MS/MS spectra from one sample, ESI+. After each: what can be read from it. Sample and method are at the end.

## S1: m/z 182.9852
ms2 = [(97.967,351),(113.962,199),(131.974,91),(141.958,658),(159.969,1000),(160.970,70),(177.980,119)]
Likely inorganic or metal-containing ion. Confidence 0.80. It comes off at 894 s.

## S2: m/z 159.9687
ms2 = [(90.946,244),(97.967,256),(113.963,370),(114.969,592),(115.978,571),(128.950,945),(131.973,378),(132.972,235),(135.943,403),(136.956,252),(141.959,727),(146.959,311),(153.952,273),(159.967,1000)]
Likely inorganic or metal-containing ion. A better scan would help confirm this. Confidence 0.78. It comes off at 893 s.

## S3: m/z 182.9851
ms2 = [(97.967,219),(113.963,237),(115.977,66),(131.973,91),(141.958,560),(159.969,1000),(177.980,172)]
Likely inorganic or metal-containing ion. Confidence 0.80. It comes off at 892 s.

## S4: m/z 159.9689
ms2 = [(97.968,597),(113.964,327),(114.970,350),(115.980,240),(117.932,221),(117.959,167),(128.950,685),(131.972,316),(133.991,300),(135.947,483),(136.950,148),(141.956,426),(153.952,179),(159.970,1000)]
Likely inorganic or metal-containing ion. Confidence 0.80. It comes off at 894 s.

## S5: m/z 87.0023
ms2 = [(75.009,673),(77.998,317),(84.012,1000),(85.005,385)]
Likely inorganic or metal-containing ion. A better scan would help confirm this. Confidence 0.77. It comes off at 893 s.

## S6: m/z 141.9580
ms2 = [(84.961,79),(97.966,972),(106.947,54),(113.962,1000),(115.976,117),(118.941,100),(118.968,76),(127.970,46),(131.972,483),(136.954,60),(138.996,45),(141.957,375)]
Likely inorganic or metal-containing ion. Confidence 0.80. It comes off at 892 s.

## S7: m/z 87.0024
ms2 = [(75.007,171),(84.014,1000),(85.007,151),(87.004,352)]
Likely inorganic or metal-containing ion. A better scan would help confirm this. Confidence 0.72. It comes off at 894 s.

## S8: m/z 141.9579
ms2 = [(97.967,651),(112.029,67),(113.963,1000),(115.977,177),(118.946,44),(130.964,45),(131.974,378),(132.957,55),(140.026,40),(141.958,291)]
Likely inorganic or metal-containing ion. Confidence 0.80. It comes off at 893 s.

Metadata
Organism: Mus musculus
Mass spectrometer: maXis
Sample: strain: C57Bl/6; health: NASH, obesity, CD8KO; treatment: high-fat diet; extract: ethanol-water (9:1); material: feces; method: reverse phase C18, ESI positive, maXis Impact HD; time: 6 months; antibiotics: none; genotype: Cd8a knockout
Dataset: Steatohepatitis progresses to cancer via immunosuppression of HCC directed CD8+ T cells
